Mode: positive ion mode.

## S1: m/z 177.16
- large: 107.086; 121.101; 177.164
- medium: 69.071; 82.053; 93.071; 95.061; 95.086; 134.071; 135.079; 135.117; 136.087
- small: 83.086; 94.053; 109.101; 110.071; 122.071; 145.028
Formula: undetermined. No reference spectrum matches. Elutes at 9.5 min.

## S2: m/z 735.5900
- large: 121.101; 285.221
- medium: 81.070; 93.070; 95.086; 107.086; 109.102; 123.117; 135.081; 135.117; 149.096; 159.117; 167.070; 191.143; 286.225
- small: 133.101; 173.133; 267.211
Fragments with one fitting formula: 173.133 C13H17+, 159.117 C12H15+, 135.081 C9H11O+, 109.102 C8H13+, 107.086 C8H11+, 95.086 C7H11+, 93.070 C7H9+, 81.070 C6H9+. Formula: undetermined. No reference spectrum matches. Elutes at 9.1 min.

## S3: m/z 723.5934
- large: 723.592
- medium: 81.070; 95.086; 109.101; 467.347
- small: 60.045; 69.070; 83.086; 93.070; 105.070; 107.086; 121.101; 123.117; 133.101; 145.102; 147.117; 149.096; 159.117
Fragments with one fitting formula: 159.117 C12H15+, 147.117 C11H15+, 145.102 C11H13+, 109.101 C8H13+, 107.086 C8H11+, 105.070 C8H9+, 95.086 C7H11+, 93.070 C7H9+, 83.086 C6H11+, 81.070 C6H9+, 69.070 C5H9+, 60.045 C2H6NO+. Formula: undetermined. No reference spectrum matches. Elutes at 10.3 min.

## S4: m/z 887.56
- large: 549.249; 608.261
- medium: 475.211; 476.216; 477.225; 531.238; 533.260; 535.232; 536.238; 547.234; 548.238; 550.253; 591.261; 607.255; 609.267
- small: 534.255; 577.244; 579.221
Ion formula probably C55H73N4O6+. What was isolated is the M+2 isotope of that ion. Confidence 0.62. Elutes at 10.5 min.

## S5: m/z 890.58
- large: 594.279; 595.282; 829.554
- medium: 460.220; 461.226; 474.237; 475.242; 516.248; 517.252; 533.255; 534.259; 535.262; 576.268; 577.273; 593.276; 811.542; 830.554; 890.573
Formula: undetermined. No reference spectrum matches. Elutes at 10.9 min.

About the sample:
Species: Euphorbiaceae
Instrument: Q-Exactive Plus
Preparation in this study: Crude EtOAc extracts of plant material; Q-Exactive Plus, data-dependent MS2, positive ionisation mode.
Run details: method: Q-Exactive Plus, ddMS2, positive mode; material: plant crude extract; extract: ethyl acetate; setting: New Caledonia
Study: New Caledonian Euphorbiaceae part1
Tags: euphorbiaceae, new-caledonia
Repository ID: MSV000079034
